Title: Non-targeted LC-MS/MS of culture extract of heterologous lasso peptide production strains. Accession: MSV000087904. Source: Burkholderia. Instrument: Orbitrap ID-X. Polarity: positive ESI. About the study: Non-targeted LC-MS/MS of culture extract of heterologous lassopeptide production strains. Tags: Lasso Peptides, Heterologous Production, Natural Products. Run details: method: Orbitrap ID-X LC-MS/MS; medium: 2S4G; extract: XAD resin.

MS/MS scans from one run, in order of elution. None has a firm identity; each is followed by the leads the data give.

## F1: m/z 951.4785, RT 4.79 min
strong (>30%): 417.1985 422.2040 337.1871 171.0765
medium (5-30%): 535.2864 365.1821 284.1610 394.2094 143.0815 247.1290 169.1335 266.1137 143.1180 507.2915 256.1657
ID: By mass alone: 171.0765 C7H11N2O3+, 169.1335 C9H17N2O+, 143.1180 C7H15N2O+, 143.0815 C6H11N2O2+.

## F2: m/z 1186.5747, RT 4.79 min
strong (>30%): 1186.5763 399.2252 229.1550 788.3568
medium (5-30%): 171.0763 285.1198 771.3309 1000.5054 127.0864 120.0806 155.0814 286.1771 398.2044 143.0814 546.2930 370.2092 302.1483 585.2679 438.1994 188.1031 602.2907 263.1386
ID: By mass alone: 171.0763 C7H11N2O3+, 143.0814 C6H11N2O2+, 120.0806 C8H10N+. Possible markers: 120.0806 (phenylalanine immonium).

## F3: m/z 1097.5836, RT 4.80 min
strong (>30%): 642.3460 1097.5796 [C48H81N12O17+ precursor]
medium (5-30%): 215.1391 [C10H19N2O3+] 171.0764 [C7H11N2O3+] 739.3986 371.1933 826.4296 284.1612 255.1341 [C12H19N2O4+] 353.1820 428.2155 883.4506 400.2204 711.4029 624.3358 143.0814 [C6H11N2O2+] 188.1030 [C7H14N3O3+] 343.1606
weak (<5%): 297.1197 227.1393 [C11H19N2O3+] 272.1611 411.2254
ID: Ion formula probably C48H81N12O17+. This ion alone may not settle the call.

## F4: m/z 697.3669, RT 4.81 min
strong (>30%): 302.1506 [C16H20N3O3+] 359.1716 183.1495 [C10H19N2O+] 127.0867
medium (5-30%): 155.0816 311.2084 [C15H27N4O3+] 569.3082 [C29H41N6O6+] 396.2252 [C18H30N5O5+] 697.3651 [C34H49N8O8+ precursor] 368.2297 86.0965 [C5H12N+] 226.1192 [C10H16N3O3+] 188.0710 [C11H10NO2+] 205.0976 [C11H13N2O2+] 339.2030 240.1712 [C12H22N3O2+] 120.0809 [C8H10N+] 159.0919 [C10H11N2+]
weak (<5%): 268.1660 [C13H22N3O3+] 283.1406 86.0601 [C4H8NO+] 171.0768 [C7H11N2O3+]
ID: Ion formula probably C34H49N8O8+. This ion alone may not settle the call.

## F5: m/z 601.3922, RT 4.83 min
strong (>30%): 187.1442 [C9H19N2O2+] 86.0962 [C5H12N+] 215.1393 [C10H19N2O3+]
medium (5-30%): 143.1178 [C7H15N2O+] 371.2300 [C17H31N4O5+] 484.3136 [C23H42N5O6+] 314.2084 [C15H28N3O4+] 353.2186 270.1819 [C13H24N3O3+] 456.3189 [C22H42N5O5+] 387.2616 231.1707 [C11H23N2O3+] 254.1505 [C12H20N3O3+] 466.3032 [C23H40N5O5+] 171.1128 [C8H15N2O2+] 120.0806 [C8H10N+] 302.1507 [C16H20N3O3+] 272.1617 225.1600 [C12H21N2O2+] 86.0599 [C4H8NO+]
weak (<5%): 127.0866 288.1928 [C13H26N3O4+]
ID: Tentatively CCC(C)C(NC(=O)C(N)C(C)O)C(=O)NCC(=O)NC(CC(C)C)C(=O)NC(C(=O)NC(C(=O)O)C(C)C)C(C)C or a related isomer (C28H52N6O8, [M+H]+).

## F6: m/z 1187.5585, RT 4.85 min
strong (>30%): 1187.5581 [C53H79N12O19+ precursor] 399.2256 229.1552 [C11H21N2O3+] 286.1043 789.3421
medium (5-30%): 1001.4938 171.0765 [C7H11N2O3+] 371.1935 603.2887 286.1775 771.3304 546.2928 575.2833 456.2098 120.0807 [C8H10N+] 761.3488 143.0815 [C6H11N2O2+] 642.2778 127.0866 286.1391 [C12H20N3O5+] 473.2357 343.1255
ID: Ion formula probably C53H79N12O19+.

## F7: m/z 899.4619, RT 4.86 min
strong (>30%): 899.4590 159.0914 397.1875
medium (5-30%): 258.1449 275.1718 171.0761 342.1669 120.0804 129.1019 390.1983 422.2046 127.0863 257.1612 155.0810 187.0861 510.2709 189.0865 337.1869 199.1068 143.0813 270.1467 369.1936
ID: By mass alone: 171.0761 C7H11N2O3+, 159.0914 C10H11N2+, 143.0813 C6H11N2O2+, 120.0804 C8H10N+. Possible markers: 159.0914 (tryptophan immonium), 120.0804 (phenylalanine immonium).

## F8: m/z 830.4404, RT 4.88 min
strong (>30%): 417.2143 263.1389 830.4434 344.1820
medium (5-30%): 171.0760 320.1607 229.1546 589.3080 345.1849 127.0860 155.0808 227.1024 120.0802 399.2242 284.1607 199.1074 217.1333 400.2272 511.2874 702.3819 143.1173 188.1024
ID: By mass alone: 171.0760 C7H11N2O3+, 120.0802 C8H10N+. Possible markers: 120.0802 (phenylalanine immonium).

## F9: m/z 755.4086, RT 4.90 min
strong (>30%): 755.4084 [C37H55N8O9+ precursor] 456.2261 302.1514 127.0866 86.0963 [C5H12N+] 155.0817 263.1401 [C14H19N2O3+] 183.1496 [C10H19N2O+] 120.0808 [C8H10N+]
medium (5-30%): 171.0767 [C7H11N2O3+] 226.1196 [C10H16N3O3+] 359.1728 229.1557 [C11H21N2O3+] 320.1614 408.2626 436.2568 [C21H34N5O5+] 86.0599 [C4H8NO+] 270.1459 493.2798 129.1024 [C6H13N2O+] 587.3211 159.0918 [C10H11N2+]
ID: Ion formula probably C37H55N8O9+. This ion alone may not settle the call.

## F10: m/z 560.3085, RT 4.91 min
strong (>30%): 326.2070 [C16H28N3O4+] 229.1546 [C11H21N2O3+]
medium (5-30%): 120.0807 [C8H10N+] 207.1127 [C11H15N2O2+] 86.0964 [C5H12N+]
weak (<5%): 86.0600 [C4H8NO+]
ID: Ion formula probably C28H42N5O7+.

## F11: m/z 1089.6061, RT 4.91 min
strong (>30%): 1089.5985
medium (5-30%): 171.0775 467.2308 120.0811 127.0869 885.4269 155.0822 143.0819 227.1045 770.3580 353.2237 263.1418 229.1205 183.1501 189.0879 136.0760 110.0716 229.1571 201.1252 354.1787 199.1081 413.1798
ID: By mass alone: 143.0819 C6H11N2O2+, 136.0760 C8H10NO+, 120.0811 C8H10N+, 110.0716 C5H8N3+. Possible markers: 136.0760 (tyrosine immonium), 120.0811 (phenylalanine immonium), 110.0716 (histidine immonium).

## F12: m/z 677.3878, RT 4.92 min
strong (>30%): 86.0962 [C5H12N+] 219.1492 [C13H19N2O+] 247.1441 [C14H19N2O2+] 120.0806 [C8H10N+] 360.2276 [C20H30N3O3+]
medium (5-30%): 199.1804 [C11H23N2O+] 263.1390 [C14H19N2O3+] 86.0599 [C4H8NO+] 318.1670 [C13H24N3O6+] 201.1232 [C9H17N2O3+] 205.0819 [C7H13N2O5+] 171.0763 [C7H11N2O3+] 110.0711 [C5H8N3+] 127.0864 473.3103 227.1753 [C12H23N2O2+] 315.2068 [C19H27N2O2+] 298.1403 [C13H20N3O5+] 431.2509 [C19H35N4O7+] 148.0603 [C5H10NO4+] 84.0806 [C5H10N+] 316.1501 [C13H22N3O6+]
ID: C33H53N6O9+; most likely C33H52N6O9 as [M+H]+. No structure assigned.

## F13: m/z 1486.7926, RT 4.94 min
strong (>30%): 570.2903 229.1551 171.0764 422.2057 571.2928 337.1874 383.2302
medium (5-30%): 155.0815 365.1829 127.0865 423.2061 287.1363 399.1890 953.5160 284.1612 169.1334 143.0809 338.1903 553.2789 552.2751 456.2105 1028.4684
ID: By mass alone: 171.0764 C7H11N2O3+, 169.1334 C9H17N2O+, 143.0809 C6H11N2O2+.

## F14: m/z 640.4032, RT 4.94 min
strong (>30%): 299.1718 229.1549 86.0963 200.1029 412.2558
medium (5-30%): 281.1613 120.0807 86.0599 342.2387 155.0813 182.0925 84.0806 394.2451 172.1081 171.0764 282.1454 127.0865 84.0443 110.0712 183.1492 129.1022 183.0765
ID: By mass alone: 172.1081 C7H14N3O2+, 171.0764 C7H11N2O3+, 129.1022 C6H13N2O+, 120.0807 C8H10N+, 110.0712 C5H8N3+, 86.0963 C5H12N+, 86.0599 C4H8NO+, 84.0806 C5H10N+, 84.0443 C4H6NO+. Possible markers: 120.0807 (phenylalanine immonium), 86.0963 (leucine or isoleucine immonium), 84.0806 (lysine or pipecolate immonium).

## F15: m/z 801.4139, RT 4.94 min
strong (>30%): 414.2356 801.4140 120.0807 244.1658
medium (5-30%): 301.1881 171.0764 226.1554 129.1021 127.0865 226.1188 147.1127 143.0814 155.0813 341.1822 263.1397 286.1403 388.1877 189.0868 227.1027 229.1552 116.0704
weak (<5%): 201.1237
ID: By mass alone: 171.0764 C7H11N2O3+, 147.1127 C6H15N2O2+, 143.0814 C6H11N2O2+, 129.1021 C6H13N2O+, 120.0807 C8H10N+, 116.0704 C5H10NO2+. Possible markers: 120.0807 (phenylalanine immonium).

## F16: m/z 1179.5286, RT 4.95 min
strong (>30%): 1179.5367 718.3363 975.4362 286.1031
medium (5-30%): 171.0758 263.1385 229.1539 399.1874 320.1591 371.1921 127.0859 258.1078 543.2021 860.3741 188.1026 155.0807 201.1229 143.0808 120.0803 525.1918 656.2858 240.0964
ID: By mass alone: 171.0758 C7H11N2O3+, 120.0803 C8H10N+. Possible markers: 120.0803 (phenylalanine immonium).

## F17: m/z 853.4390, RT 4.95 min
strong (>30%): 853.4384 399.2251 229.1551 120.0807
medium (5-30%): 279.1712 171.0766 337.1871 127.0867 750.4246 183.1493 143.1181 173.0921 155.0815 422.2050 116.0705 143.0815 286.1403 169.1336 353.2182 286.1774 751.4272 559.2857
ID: By mass alone: 173.0921 C7H13N2O3+, 171.0766 C7H11N2O3+, 169.1336 C9H17N2O+, 143.1181 C7H15N2O+, 143.0815 C6H11N2O2+, 120.0807 C8H10N+, 116.0705 C5H10NO2+. Possible markers: 120.0807 (phenylalanine immonium).

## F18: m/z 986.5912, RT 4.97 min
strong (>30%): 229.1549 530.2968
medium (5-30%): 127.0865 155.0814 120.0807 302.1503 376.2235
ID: By mass alone: 120.0807 C8H10N+.

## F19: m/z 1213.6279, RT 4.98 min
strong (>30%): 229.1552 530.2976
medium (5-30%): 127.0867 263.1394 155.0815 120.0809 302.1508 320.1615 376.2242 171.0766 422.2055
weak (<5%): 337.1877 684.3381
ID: By mass alone: 171.0766 C7H11N2O3+, 120.0809 C8H10N+.

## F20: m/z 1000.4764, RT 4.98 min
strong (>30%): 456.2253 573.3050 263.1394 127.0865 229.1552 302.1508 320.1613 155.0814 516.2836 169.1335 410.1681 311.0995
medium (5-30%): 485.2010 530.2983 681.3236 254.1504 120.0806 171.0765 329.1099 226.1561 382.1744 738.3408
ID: By mass alone: 171.0765 C7H11N2O3+, 169.1335 C9H17N2O+, 120.0806 C8H10N+. Possible markers: 120.0806 (phenylalanine immonium).

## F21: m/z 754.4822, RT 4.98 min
strong (>30%): 89.0602 [C4H9O2+] 133.0868 [C6H13O3+] 171.0778
medium (5-30%): 87.0445 [C4H7O2+] 270.1476 341.1850 177.1135 229.1204 188.1046 242.1521 726.4208 143.0826 86.0969 370.2124 86.0605 399.1921 736.4041 641.3328 120.0816 131.0712 [C6H11O3+] 623.3215 398.2092
ID: C33H72NO17+; most likely C33H68O17 as [M+NH4]+. No structure assigned. This scan alone may not settle the call.
Candidates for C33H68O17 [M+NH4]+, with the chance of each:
0.23 COCCOCCOCCOCCOCCOCCOCCOCCOCCOCCOCCOCCOCCOCCOCCOCCO
0.03 OCCCOCCOCCOCCOCCOCCOCCOCCOCCOCCOCCOCCOCCOCCOCCOCCO
0.74 something else

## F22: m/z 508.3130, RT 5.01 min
strong (>30%): 70.0651 [C4H8N+] 229.1548 [C11H21N2O3+] 167.1542 [C10H19N2+] 86.0963 [C5H12N+]
medium (5-30%): 84.0807 [C5H10N+] 298.1763 [C14H24N3O4+] 195.1491 [C11H19N2O+] 280.1659 [C14H22N3O3+] 183.1491 [C10H19N2O+] 120.0807 [C8H10N+] 169.1335 [C9H17N2O+] 98.0963 [C6H12N+] 223.1441 [C12H19N2O2+] 72.0807 [C4H10N+] 197.1283 [C10H17N2O2+] 508.3115 [C25H42N5O6+ precursor] 86.0599 [C4H8NO+] 139.0866 [C7H11N2O+] 116.0704 [C5H10NO2+] 201.1233 [C9H17N2O3+] 211.1440 [C11H19N2O2+] 129.1023 [C6H13N2O+]
ID: Ion formula probably C25H42N5O6+.
